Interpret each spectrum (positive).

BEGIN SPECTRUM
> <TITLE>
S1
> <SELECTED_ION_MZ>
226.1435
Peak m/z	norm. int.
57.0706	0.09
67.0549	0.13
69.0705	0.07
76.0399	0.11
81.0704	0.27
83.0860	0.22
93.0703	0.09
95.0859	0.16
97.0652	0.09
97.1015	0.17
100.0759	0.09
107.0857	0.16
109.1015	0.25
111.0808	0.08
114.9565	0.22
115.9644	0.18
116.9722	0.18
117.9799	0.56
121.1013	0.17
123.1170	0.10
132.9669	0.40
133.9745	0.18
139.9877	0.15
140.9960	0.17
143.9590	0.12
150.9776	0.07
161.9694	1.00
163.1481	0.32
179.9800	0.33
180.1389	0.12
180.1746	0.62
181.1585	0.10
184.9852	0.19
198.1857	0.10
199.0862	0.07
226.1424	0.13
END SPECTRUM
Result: Best ion formula, uncertain: C12H20NO3+. Much of the strong signal is not assigned to this ion. The spectrum may be mixed. Retention time: 11.8 min. Energy setting: 30.

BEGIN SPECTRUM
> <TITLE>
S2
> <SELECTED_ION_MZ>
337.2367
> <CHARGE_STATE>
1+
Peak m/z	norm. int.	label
55.0550	0.27	C4H7+
57.0342	0.20	C3H5O+
57.0706	0.22	C4H9+
67.0549	0.61	C5H7+
69.0705	0.33	C5H9+
79.0548	0.21	C6H7+
81.0704	0.69	C6H9+
83.0858	0.26	C6H11+
87.0445	0.47	C4H7O2+
93.0703	0.22	C7H9+
95.0859	0.63	C7H11+
97.1015	0.24	C7H13+
105.0702	0.22	C8H9+
107.0856	0.30	C8H11+
109.1013	0.25	C8H13+
115.0391	0.40	C5H7O3+
119.0859	0.25	C9H11+
121.1012	0.27	C9H13+
123.1170	0.23	C9H15+
131.0856	0.38	C10H11+
133.1011	0.32	C10H13+
137.1324	0.21	C10H17+
145.1010	0.27	C11H13+
147.1168	0.24	C11H15+
171.1166	0.31	C13H15+
185.0961	0.28	C13H13O+
187.1118	0.27
199.1118	0.25
241.1954	0.27	C18H25+ (C2H8O4 lost)
257.1900	0.35	C18H25O+ (C2H8O3 lost)
259.2050	0.27
273.2213	0.27	C19H29O+ (CH2O2 + H2O lost)
275.2003	0.24	C18H27O2+ (C2H6O2 lost)
283.2060	0.49	C20H27O+ (3 H2O lost)
301.2158	1.00	C20H29O2+ (2 H2O lost)
319.2256	0.22
END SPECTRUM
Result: Likely dinoprost, CCCCCC(O)C=CC1C(O)CC(O)C1CC=CCCCC(=O)O or a close isomer (C20H34O5, [M+H-H2O]+). Confidence 0.81. Retention time: 11.8 min. Energy setting: 30.
Chance of each structure: PGB1, CCCCCC(O)C=CC1=C(CCCCCCC(=O)O)C(=O)CC1 as [M+H]+, p=30% | dinoprost, CCCCCC(O)C=CC1C(O)CC(O)C1CC=CCCCC(=O)O as [M+H-H2O]+, p=22% | 5-F2c-IsoP, CCCCCC=CCC1C(O)CC(O)C1C=CC(O)CCCC(=O)O as [M+H-H2O]+, p=5% | CCCCCC=CC(O)C1C(O)CC(O)C1CC=CCCCC(=O)O as [M+H-H2O]+, p=3% | none of these, p=40%

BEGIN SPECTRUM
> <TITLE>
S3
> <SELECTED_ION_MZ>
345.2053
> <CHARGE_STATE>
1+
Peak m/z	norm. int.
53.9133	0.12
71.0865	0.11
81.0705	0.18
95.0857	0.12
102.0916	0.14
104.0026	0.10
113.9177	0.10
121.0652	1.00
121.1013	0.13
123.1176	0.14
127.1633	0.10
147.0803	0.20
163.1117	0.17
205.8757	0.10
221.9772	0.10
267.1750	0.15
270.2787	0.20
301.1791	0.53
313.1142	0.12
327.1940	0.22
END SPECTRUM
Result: Small ions: 163.1117 C11H15O+, 123.1176 C9H15+, 121.1013 C9H13+, 121.0652 C8H9O+, 102.0916 C5H12NO+, 95.0857 C7H11+, 81.0705 C6H9+. Retention time: 11.8 min. Energy setting: 30.

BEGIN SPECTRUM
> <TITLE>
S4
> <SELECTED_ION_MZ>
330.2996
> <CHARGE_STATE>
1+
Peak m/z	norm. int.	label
57.0706	0.19	C4H9+
71.0862	0.08	C5H11+
81.0705	0.05	C6H9+
85.1017	0.12	C6H13+
95.0859	0.13	C7H11+
106.0867	0.07	C4H12NO2+
109.1018	0.04	C8H13+
244.8890	0.04
266.8738	0.06
271.8548	0.03
312.2888	0.29
313.2813	0.03
330.3004	1.00	C19H40NO3+ precursor
END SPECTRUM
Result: The ion is C19H40NO3+. Confidence 0.98. Retention time: 11.8 min. Energy setting: 30.

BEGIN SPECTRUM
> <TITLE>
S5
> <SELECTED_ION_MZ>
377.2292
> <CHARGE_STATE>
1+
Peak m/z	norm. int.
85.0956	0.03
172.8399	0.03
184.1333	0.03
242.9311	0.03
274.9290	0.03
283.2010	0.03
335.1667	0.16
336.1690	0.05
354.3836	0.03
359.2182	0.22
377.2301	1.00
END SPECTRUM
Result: Likely formula C20H34O5 ([M+Na]+, ion C20H34NaO5+). Retention time: 11.9 min. Energy setting: 30.

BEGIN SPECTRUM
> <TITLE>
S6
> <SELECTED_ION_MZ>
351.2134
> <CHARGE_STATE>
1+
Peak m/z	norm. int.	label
57.0707	0.02	C4H9+
73.9214	0.02
74.0971	0.02
81.0700	0.03	C6H9+
95.0851	0.02	C7H11+
351.2137	1.00	C18H32NaO5+ precursor
END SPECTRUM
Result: A weak lead: FA 18:2;O3, C18H32O5, [M+Na]+. Another ion of the same compound would help confirm this. Confidence 0.58. Retention time: 11.9 min. Energy setting: 30.

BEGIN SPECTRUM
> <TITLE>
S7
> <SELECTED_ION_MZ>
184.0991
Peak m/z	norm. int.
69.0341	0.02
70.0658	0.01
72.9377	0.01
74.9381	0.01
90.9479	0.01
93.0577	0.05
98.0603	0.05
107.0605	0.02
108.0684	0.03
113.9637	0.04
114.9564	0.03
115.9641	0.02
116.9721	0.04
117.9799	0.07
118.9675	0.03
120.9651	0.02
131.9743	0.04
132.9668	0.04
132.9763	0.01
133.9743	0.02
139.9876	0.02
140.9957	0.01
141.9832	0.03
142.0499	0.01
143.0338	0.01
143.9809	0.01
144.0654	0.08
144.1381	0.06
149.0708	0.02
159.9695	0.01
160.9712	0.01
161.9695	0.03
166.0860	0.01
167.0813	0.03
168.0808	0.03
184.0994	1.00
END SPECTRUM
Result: Small ions: 107.0605 C6H7N2+, 70.0658 C4H8N+, 69.0341 C4H5O+. Retention time: 11.9 min. Energy setting: 30.

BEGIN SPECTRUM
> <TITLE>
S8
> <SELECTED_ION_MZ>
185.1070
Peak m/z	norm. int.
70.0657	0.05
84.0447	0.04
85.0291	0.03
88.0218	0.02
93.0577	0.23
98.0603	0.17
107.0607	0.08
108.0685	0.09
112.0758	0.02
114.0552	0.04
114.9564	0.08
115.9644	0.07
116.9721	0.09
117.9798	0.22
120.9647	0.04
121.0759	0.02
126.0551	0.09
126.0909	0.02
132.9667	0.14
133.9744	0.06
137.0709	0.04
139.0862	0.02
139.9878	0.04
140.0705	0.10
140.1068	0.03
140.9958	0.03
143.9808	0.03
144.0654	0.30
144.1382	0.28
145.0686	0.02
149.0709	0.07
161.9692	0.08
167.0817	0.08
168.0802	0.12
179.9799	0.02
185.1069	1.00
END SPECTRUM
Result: Best ion formula, uncertain: C12H13N2+. This spectrum alone may not be enough to confirm it. The spectrum may be mixed. Retention time: 11.9 min. Energy setting: 30.

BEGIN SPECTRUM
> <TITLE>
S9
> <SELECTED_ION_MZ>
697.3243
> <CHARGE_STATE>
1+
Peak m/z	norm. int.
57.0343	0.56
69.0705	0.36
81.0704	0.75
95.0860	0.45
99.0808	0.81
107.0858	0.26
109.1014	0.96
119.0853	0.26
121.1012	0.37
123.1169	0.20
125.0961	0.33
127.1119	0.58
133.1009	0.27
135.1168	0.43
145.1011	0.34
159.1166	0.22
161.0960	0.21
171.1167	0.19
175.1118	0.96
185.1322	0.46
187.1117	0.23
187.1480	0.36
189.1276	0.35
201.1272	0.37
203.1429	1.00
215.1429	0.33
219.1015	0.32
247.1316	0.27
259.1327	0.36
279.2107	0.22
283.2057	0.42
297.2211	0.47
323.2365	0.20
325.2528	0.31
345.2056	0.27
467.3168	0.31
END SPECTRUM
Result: Small ions: 171.1167 C13H15+, 159.1166 C12H15+, 145.1011 C11H13+, 135.1168 C10H15+, 133.1009 C10H13+, 127.1119 C8H15O+, 125.0961 C8H13O+, 123.1169 C9H15+, 121.1012 C9H13+, 119.0853 C9H11+, 109.1014 C8H13+, 107.0858 C8H11+, 99.0808 C6H11O+, 95.0860 C7H11+, 81.0704 C6H9+, 69.0705 C5H9+. Ranked ion formulas (unconfirmed): C31H53O17+ (95% of fragment height); C35H53O12S+ (95% of fragment height). Retention time: 11.9 min. Energy setting: 30.

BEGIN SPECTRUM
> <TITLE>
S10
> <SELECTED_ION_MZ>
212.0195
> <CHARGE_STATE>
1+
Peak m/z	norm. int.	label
70.0658	0.02
86.0969	0.03
128.9506	0.02
136.0220	0.01
146.9613	0.03
147.9451	0.02
165.9778	0.04	C7H4NS2+ (C2H6O lost)
166.0856	0.01
167.9936	0.53	C7H6NS2+ (C2H4O lost)
168.9956	0.01
185.0708	0.01
194.0093	0.69	C9H8NS2+ (H2O lost)
195.0120	0.04
195.0763	0.02
212.0197	1.00	C9H10NOS2+ precursor
END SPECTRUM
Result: [M+H]+ of C9H9NOS2, probably 2-(1,3-benzothiazol-2-ylsulfanyl)ethanol, OCCSc1nc2ccccc2s1. Confidence 0.79. Retention time: 11.9 min. Energy setting: 30.
Chance of each structure for C9H9NOS2 [M+H]+: 2-(1,3-benzothiazol-2-ylsulfanyl)ethanol, OCCSc1nc2ccccc2s1, p=79% | none of these, p=21%

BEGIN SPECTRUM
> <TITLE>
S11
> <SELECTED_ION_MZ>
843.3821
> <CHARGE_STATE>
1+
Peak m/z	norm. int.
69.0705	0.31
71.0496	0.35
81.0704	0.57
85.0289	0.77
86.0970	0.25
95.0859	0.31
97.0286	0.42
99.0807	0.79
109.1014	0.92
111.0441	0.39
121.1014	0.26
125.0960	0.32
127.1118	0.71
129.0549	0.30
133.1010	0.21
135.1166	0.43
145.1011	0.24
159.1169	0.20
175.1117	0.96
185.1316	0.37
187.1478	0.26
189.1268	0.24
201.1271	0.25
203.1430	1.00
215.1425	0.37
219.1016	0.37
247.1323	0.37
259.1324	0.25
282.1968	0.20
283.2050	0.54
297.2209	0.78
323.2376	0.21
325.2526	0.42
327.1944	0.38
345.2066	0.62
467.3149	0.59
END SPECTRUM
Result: Small ions: 159.1169 C12H15+, 145.1011 C11H13+, 135.1166 C10H15+, 133.1010 C10H13+, 129.0549 C6H9O3+, 127.1118 C8H15O+, 125.0960 C8H13O+, 121.1014 C9H13+, 111.0441 C6H7O2+, 109.1014 C8H13+, 99.0807 C6H11O+, 97.0286 C5H5O2+, 95.0859 C7H11+, 86.0970 C5H12N+, 85.0289 C4H5O2+, 81.0704 C6H9+, 71.0496 C4H7O+, 69.0705 C5H9+. Retention time: 11.9 min. Energy setting: 30.

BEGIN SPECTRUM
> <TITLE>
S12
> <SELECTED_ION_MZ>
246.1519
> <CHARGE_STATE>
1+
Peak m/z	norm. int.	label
55.0186	0.08	C3H3O+
55.0550	0.08	C4H7+
57.0706	0.13	C4H9+ (piece *CCCC)
58.9957	0.06	C2H3S+
67.0549	0.23	C5H7+
69.0706	0.24	C5H9+
70.0656	0.03
76.0221	0.18	C2H6NS+
81.0704	0.46	C6H9+
83.0860	0.14	C6H11+
86.9903	0.17	C3H3OS+
87.0268	0.39	C4H7S+
88.0397	0.05	C3H6NO2+
88.0761	0.03
95.0858	0.03
97.1012	0.02
101.0424	0.15	C5H9S+
105.0007	0.09	C3H5O2S+
106.0865	0.03
113.0348	0.08
116.0529	0.08	C5H10NS+
120.0811	0.05	C8H10N+
123.1172	0.15	C9H15+
142.1590	1.00	C9H20N+
143.1626	0.06
157.1040	0.09	C9H17S+ (C3H7NO2 lost)
183.1196	0.07	C11H19S+ (CH5NO2 lost)
194.9824	0.03
200.1467	0.50	C11H22NS+ (CH2O2 lost)
201.1488	0.03
227.1824	0.03
228.1227	0.03
228.2315	0.05
229.1256	0.92	C12H21O2S+ (NH3 lost)
230.1286	0.08
246.1525	0.64	C12H24NO2S+ precursor
END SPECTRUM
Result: [M+H]+ of C12H23NO2S, probably 2-octyl-1,3-thiazolidine-4-carboxylic acid, CCCCCCCCC1NC(C(=O)O)CS1. Likely class: Carboxylic acids and derivatives. Confidence 0.70. Retention time: 11.9 min. Energy setting: 30.
Chance of each structure for C12H23NO2S [M+H]+: 2-octyl-1,3-thiazolidine-4-carboxylic acid, CCCCCCCCC1NC(C(=O)O)CS1, p=70% | none of these, p=30%

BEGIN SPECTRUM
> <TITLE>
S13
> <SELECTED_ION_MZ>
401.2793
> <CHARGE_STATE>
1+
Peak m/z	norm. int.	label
244.1201	0.06
257.1282	0.21	C15H17N2O2+
258.1316	0.02
288.1467	1.00	C16H20N2O3+•
289.1511	0.13
301.1540	0.02
325.2277	0.05	C21H29N2O+ (C3H8O2 lost)
356.2454	0.75	C22H32N2O2+•
357.2482	0.11
401.2791	0.18	C24H37N2O3+ precursor
END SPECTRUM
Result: Best ion formula, uncertain: C24H37N2O3+. Confidence 0.66. Retention time: 11.9 min. Energy setting: 30.

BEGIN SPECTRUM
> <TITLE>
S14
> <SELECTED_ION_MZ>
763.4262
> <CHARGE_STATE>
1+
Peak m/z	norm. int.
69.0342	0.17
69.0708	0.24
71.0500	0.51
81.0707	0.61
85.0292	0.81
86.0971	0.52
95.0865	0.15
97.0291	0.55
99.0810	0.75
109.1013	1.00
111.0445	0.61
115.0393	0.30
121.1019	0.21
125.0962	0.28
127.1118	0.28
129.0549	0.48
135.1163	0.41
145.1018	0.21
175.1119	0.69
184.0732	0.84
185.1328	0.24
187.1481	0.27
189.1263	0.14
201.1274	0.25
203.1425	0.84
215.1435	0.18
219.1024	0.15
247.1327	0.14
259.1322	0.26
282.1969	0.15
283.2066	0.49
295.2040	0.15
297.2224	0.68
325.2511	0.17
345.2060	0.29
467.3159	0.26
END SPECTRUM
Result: Small ions: 145.1018 C11H13+, 129.0549 C6H9O3+, 127.1118 C8H15O+, 125.0962 C8H13O+, 121.1019 C9H13+, 115.0393 C5H7O3+, 111.0445 C6H7O2+, 109.1013 C8H13+, 99.0810 C6H11O+, 97.0291 C5H5O2+, 86.0971 C5H12N+, 85.0292 C4H5O2+, 69.0342 C4H5O+. Retention time: 11.9 min. Energy setting: 30.

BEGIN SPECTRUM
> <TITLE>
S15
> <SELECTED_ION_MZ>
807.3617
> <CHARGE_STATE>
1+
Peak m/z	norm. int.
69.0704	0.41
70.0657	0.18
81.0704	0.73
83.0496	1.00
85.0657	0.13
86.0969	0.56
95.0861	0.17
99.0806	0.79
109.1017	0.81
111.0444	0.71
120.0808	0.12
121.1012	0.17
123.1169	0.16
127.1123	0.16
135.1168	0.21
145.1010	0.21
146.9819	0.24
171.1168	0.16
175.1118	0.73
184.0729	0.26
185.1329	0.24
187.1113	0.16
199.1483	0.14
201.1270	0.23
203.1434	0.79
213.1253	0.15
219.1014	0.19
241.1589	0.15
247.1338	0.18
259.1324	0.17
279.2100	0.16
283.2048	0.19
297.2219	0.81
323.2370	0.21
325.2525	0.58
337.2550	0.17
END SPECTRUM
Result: Small ions: 171.1168 C13H15+, 145.1010 C11H13+, 135.1168 C10H15+, 127.1123 C8H15O+, 123.1169 C9H15+, 121.1012 C9H13+, 120.0808 C8H10N+, 111.0444 C6H7O2+, 109.1017 C8H13+, 99.0806 C6H11O+, 95.0861 C7H11+, 86.0969 C5H12N+, 83.0496 C5H7O+, 81.0704 C6H9+, 70.0657 C4H8N+, 69.0704 C5H9+. Retention time: 11.9 min. Energy setting: 30.

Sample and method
Organism or sample type: Mus musculus
Acquired on: Thermo Q Exactive Orbitrap
Treatment: sham surgery
Material: kidney
Time: day 21 after surgery
Method: positive mode
Strain: C57BL/6
Title: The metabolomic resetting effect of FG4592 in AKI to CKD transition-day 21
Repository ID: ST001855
